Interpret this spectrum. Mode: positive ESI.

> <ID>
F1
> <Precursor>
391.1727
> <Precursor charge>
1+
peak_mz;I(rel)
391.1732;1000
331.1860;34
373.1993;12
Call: Composition C19H28NaO7+; not identified further. Another ion of the same compound would help confirm this. Retention 3.6 min.

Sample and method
Source: Methylobacter tundripaludum
Mass spectrometer: Q-Exactive
Preparation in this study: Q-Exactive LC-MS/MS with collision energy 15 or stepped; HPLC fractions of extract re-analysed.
Method: collision energy 15
Study: Methylobacter Natural Product Discovery
Repository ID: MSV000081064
